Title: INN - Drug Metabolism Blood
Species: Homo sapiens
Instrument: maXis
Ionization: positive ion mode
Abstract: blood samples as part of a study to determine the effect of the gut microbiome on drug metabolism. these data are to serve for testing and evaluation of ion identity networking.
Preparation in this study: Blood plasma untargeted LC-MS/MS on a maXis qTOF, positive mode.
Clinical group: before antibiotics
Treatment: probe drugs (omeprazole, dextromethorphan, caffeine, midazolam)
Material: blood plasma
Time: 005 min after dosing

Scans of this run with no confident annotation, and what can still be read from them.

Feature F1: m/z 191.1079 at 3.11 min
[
'104.063' '10';
'115.051' '7';
'116.889' '6';
'117.070' '11' <C9H9+>;
'143.090' '6';
'145.101' '100' <C11H13+>;
'148.938' '9';
'163.023' '4';
'163.076' '50' <C10H11O2+>;
'191.107' '84' <precursor>
]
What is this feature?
Ion C12H15O2+, likely [M+H]+ of C12H14O2; structure open.

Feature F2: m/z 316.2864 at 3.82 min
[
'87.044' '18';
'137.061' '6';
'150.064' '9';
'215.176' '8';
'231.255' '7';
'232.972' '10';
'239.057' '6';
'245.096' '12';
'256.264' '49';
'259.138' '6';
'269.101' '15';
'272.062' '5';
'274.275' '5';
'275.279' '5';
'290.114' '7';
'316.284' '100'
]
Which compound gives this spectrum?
Losses from the precursor: C2H2O to 274.275, C2H4O2 to 256.264. By mass alone: 87.044 C4H7O2+.

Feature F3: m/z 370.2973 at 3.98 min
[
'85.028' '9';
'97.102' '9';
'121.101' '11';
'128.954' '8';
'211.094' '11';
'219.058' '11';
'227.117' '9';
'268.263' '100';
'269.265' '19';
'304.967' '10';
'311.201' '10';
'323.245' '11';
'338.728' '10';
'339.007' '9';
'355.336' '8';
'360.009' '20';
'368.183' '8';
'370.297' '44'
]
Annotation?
Candidate ion formulas, none certain: C21H40NO4+ (44% of fragment height). By mass alone: 97.102 C7H13+.

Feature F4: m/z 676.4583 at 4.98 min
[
'80.056' '16';
'115.108' '10';
'115.962' '9';
'184.076' '100' <C12H10NO+>;
'204.090' '11';
'365.990' '12';
'382.863' '11';
'383.881' '10';
'386.245' '10' <C20H37NO4P+>;
'424.812' '15';
'491.303' '11';
'502.215' '13';
'515.405' '14';
'548.614' '16';
'597.003' '12';
'642.970' '14';
'674.434' '12';
'676.451' '99' <precursor>
]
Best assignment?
Best ion formula, uncertain: C35H67NO9P+. This scan alone may not settle the call.

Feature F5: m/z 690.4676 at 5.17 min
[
'184.072' '100' <C5H15NO4P+>;
'185.078' '9';
'208.141' '10';
'213.052' '12' <C6H14O6P+>;
'259.170' '13' <C17H23O2+>;
'285.109' '11';
'324.806' '13';
'360.937' '8';
'361.166' '18';
'428.152' '11';
'487.158' '9';
'524.373' '9';
'533.339' '8';
'534.762' '10';
'550.484' '12' <C34H64NO4+>;
'585.664' '8';
'606.245' '10';
'690.465' '21' <precursor>
]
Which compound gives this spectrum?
A weak lead: PS 30:0, C36H70NO10P, [M+H-H2O]+. This scan alone may not settle the call.

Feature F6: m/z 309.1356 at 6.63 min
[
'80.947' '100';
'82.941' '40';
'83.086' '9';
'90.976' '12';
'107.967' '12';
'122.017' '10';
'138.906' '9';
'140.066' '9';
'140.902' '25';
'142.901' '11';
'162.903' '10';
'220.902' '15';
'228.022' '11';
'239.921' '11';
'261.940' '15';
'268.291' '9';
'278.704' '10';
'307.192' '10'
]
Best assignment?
By mass alone: 83.086 C6H11+.
